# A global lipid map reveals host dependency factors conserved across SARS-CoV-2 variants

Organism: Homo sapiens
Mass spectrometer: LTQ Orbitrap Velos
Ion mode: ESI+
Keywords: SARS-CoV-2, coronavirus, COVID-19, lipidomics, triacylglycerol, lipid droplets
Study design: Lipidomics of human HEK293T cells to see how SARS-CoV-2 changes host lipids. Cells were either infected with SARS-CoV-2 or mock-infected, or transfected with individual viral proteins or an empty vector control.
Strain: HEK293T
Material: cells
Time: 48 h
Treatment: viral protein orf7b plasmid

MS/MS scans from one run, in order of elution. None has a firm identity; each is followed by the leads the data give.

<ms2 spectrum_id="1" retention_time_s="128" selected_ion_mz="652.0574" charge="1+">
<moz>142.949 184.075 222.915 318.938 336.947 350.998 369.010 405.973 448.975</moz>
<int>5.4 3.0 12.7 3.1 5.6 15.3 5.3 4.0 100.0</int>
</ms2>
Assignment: Reads as inorganic or metal-containing ion. Confidence 0.80.

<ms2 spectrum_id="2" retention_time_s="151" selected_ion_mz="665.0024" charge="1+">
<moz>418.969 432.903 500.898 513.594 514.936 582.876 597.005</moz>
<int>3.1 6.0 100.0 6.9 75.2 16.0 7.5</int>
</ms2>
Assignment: Reads as inorganic or metal-containing ion. Confidence 0.65.

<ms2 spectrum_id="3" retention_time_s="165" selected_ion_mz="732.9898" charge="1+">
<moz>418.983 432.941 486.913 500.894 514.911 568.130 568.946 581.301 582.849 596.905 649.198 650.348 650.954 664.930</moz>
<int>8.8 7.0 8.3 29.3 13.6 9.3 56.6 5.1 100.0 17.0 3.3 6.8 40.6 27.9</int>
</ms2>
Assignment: Probably not a sample metabolite as such: salt cluster ion, C16H21O16F3Na9+. This scan alone may not settle the call. Confidence 0.76.

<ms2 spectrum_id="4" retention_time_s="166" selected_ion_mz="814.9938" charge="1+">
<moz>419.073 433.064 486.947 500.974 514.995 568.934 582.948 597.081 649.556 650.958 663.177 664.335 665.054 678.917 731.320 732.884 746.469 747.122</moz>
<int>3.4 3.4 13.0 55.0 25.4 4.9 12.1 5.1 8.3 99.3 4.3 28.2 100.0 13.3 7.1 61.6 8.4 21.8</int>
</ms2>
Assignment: Probably not a sample metabolite as such: salt cluster ion, C18H24O18F3Na10+. This scan alone may not settle the call. Confidence 0.77.

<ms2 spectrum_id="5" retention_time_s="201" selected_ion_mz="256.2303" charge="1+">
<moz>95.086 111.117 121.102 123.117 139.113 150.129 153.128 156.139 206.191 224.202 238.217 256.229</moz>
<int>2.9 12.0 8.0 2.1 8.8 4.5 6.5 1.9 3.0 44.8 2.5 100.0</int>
<ion>"C7H11+" "C8H15+" "C9H13+" "C9H15+" "C9H15O+" "" "C10H17O+" "C9H18NO+" "C14H24N+" "C14H26NO+" "C15H28NO+" "C15H30NO2+ precursor"</ion>
</ms2>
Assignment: Likely formula C15H29NO2 ([M+H]+, ion C15H30NO2+). Confidence 0.72.

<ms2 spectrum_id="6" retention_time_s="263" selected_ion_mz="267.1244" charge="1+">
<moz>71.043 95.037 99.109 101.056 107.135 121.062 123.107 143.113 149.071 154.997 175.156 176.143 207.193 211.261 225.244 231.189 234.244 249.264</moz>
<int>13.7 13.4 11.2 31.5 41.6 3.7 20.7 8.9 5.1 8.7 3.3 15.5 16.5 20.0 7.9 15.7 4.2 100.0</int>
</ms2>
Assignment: Ion formula C14H19O5+; adduct and structure open. This scan alone may not settle the call. Much of the strong signal is not assigned to this ion.

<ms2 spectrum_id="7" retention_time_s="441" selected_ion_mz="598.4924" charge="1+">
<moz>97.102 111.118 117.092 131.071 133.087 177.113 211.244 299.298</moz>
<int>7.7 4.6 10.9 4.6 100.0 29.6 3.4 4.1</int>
<ion>"C7H13+" "C8H15+" "C6H13O2+" "C6H11O3+" "" "" "" ""</ion>
</ms2>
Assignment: Tentatively CCCCCCCCCCCCCCCOCCOCCOCCOCCOCCOCCOCCOCCO or a related isomer (C31H64O9, [M+NH4]+). Class: Organooxygen compounds. Confidence 0.51.
Possible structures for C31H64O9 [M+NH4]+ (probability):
- 0.29 CCCCCCCCCCCCCCCOCCOCCOCCOCCOCCOCCOCCOCCO
- 0.07 CC(C)CCCC(C)CCCC(C)CCOCCOCCOCCOCCOCCOCCOCCOCCO
- 0.64 none of these

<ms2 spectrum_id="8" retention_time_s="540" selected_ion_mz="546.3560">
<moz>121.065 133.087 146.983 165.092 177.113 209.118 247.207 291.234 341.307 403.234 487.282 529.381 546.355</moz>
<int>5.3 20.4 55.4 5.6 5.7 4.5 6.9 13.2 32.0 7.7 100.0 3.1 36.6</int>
<ion>"C8H9O+" "" "C2H5NaO4P+" "C10H13O2+" "" "C12H17O3+" "C17H27O+" "C19H31O2+" "C21H41O3+" "" "C23H45NaO7P+" "" "C26H54NNaO7P+ precursor"</ion>
</ms2>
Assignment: Probably LPC 18:0, C26H54NO7P, as [M+Na]+. Confidence 0.72.

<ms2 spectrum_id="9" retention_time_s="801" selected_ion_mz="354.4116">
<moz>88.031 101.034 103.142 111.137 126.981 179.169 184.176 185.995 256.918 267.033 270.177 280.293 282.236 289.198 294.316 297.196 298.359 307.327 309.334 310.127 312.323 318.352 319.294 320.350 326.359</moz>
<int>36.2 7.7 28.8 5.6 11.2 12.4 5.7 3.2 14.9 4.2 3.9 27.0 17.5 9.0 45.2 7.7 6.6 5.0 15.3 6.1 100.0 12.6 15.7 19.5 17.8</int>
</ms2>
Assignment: Tentative composition C24H52N+. This scan alone may not settle the call. Much of the strong signal is not assigned to this ion.

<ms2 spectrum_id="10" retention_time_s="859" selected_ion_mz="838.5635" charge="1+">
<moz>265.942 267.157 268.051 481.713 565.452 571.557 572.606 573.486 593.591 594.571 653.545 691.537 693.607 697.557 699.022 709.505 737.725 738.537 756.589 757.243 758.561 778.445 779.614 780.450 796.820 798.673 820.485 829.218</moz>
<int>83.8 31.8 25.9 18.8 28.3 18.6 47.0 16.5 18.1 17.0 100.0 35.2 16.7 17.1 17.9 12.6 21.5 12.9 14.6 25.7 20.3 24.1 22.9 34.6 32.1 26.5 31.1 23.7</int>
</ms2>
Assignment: Tentatively the lipid PS 40:5 (C46H80NO10P, [M+H]+).

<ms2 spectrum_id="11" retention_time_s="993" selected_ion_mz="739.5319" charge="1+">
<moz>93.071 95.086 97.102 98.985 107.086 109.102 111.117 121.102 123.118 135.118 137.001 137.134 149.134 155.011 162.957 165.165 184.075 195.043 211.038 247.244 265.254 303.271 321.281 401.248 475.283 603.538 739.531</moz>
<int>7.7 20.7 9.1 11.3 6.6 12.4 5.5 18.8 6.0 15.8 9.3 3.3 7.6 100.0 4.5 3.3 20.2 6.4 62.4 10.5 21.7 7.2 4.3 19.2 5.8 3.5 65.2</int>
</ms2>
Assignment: Candidate ion formulas, none certain: C42H76O8P+ 0.51. If right, neutral C42H75O8P, [M+H]+. Assuming C42H76O8P+: peaks explained: 475.283 C24H44O7P+, 401.248 C21H38O5P+, 321.281 C21H37O2+, 303.271 C21H35O+, 265.254 C18H33O+, 247.244 C18H31+, 211.038 C6H12O6P+, 195.043 C6H12O5P+, 155.011 C3H8O5P+, 149.134 C11H17+, 137.001 C3H6O4P+, 135.118 C10H15+, 123.118 C9H15+, 121.102 C9H13+, 111.117 C8H15+, 109.102 C8H13+, 107.086 C8H11+, 98.985 H4O4P+, 97.102 C7H13+, 95.086 C7H11+, 93.071 C7H9+.

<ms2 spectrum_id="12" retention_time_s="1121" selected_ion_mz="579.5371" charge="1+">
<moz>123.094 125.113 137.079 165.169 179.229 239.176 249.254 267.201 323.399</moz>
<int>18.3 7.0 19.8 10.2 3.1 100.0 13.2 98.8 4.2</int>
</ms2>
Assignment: Ion formula C37H71O4+; adduct and structure open. This scan alone may not settle the call. Much of the strong signal is not assigned to this ion.

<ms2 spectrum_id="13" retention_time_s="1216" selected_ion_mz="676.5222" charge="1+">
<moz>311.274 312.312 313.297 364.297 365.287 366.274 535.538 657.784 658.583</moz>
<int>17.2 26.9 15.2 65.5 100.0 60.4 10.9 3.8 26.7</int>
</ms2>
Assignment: Tentative composition C37H73NO7P+. The selected precursor is its M+2 isotope peak.

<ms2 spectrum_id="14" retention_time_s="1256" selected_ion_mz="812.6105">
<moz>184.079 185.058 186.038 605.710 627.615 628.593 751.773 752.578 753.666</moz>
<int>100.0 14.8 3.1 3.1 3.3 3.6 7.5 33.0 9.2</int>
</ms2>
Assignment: Tentative composition C46H85NO8P+. The selected precursor is its M+2 isotope peak.

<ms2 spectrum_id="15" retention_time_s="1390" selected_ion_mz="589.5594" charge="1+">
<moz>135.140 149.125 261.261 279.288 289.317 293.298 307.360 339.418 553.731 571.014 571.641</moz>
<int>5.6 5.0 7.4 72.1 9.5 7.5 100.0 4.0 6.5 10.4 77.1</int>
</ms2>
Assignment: Tentative composition C39H73O3+. This scan alone may not settle the call. Much of the strong signal is not assigned to this ion.

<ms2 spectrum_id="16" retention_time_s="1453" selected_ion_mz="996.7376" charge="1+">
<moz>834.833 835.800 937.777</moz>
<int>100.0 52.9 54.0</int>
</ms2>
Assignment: Tentative composition C54H103NNaO13+. This scan alone may not settle the call.

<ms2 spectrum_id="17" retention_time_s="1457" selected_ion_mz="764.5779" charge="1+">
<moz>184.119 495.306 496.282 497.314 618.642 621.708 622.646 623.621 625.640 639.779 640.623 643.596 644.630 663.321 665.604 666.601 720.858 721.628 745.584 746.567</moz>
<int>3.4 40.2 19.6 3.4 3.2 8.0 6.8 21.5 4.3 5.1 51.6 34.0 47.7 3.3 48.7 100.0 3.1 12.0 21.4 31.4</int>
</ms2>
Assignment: Mass differences fit H2O to 746.567, H3PO4 to 666.601.

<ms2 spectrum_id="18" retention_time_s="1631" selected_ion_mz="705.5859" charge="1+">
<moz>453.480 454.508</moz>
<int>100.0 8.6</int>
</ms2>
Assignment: Tentative composition C42H82NaO4S+. Another ion of the same compound would help confirm this.

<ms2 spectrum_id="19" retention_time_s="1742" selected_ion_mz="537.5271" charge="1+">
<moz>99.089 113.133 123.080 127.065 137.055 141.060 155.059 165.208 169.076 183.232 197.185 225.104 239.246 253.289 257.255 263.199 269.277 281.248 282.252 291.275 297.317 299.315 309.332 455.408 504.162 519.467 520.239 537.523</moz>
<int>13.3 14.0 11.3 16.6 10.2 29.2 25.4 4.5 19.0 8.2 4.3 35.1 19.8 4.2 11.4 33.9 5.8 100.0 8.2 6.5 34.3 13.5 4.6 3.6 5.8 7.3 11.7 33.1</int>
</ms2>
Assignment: Tentative composition C35H69O3+.
